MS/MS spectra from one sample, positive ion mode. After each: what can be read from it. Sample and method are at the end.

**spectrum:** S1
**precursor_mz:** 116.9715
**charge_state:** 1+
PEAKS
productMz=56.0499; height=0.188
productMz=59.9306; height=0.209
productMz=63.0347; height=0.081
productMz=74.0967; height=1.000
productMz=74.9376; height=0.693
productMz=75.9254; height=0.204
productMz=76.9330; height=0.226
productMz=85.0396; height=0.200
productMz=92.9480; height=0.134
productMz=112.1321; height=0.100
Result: Reads as inorganic or metal-containing ion. (p = 0.80). Retention 11.3 min.

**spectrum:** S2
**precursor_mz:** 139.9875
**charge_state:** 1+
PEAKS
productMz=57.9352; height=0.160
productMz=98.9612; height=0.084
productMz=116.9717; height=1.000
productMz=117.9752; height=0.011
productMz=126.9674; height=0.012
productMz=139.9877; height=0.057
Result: Reads as inorganic or metal-containing ion. (p = 0.80). Retention 11.3 min.

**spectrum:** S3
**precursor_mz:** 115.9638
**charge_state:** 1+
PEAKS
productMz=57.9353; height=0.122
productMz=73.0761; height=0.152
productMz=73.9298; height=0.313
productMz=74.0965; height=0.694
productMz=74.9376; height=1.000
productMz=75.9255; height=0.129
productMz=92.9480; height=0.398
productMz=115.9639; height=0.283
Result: Reads as inorganic or metal-containing ion. (p = 0.80). Retention 11.3 min.

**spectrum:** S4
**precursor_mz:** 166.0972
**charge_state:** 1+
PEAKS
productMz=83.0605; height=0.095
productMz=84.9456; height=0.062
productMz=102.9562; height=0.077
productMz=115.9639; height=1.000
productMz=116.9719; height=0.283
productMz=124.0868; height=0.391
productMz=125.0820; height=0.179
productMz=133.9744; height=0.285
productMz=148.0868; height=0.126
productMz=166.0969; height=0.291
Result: The ion is C8H12N3O+. A better scan would help confirm this. Much of the strong signal is not assigned to this ion. Retention 11.3 min.

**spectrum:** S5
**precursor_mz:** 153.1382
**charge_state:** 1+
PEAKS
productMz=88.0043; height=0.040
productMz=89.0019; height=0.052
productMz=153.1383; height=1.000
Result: Best ion formula, uncertain: C9H17N2+. A better scan would help confirm this. Retention 11.4 min.

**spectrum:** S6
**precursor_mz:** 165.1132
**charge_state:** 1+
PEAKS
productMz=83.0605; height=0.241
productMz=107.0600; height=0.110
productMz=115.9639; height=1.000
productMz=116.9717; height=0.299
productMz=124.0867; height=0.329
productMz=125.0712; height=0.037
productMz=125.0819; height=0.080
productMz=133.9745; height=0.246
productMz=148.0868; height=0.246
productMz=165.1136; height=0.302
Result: Best ion formula, uncertain: C8H13N4+. A better scan would help confirm this. Much of the strong signal is not assigned to this ion. Retention 11.5 min.

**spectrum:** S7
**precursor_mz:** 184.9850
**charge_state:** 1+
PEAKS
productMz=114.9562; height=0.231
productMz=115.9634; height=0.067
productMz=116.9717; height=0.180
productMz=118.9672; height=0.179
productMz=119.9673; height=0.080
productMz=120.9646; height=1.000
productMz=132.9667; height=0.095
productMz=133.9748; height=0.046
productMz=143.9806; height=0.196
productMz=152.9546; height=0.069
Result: Reads as inorganic or metal-containing ion. (p = 0.80). Retention 11.5 min.

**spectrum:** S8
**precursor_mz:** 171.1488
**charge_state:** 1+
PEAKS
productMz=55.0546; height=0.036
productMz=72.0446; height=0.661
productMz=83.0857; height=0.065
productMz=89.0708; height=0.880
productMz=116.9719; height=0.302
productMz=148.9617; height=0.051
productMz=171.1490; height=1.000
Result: Tentatively 3-Cyclohexyl-1,1-dimethylurea, CN(C)C(=O)NC1CCCCC1 (C9H18N2O, [M+H]+). (p = 0.58). Retention 11.6 min.
Structure candidates for C9H18N2O [M+H]+, most likely first: 3-Cyclohexyl-1,1-dimethylurea, CN(C)C(=O)NC1CCCCC1, p=58%; not listed, p=42%
Peaks: 55.0546 = C4H7+ (loss of C5H12N2O); 72.0446 = C3H6NO+ (loss of C6H13N); 83.0857 = C6H11+ (loss of C3H8N2O); 89.0708 = C3H9N2O+ (loss of C6H10); 171.1490 = C9H19N2O+ precursor

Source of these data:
Organism: Mus musculus
MS platform: Q Exactive
Preparation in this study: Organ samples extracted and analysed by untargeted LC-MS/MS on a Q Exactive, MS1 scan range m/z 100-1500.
This injection: sex: female; material: brain
Project: ABX 3D Mouse Plates 22-28
Tags: 3DMouse
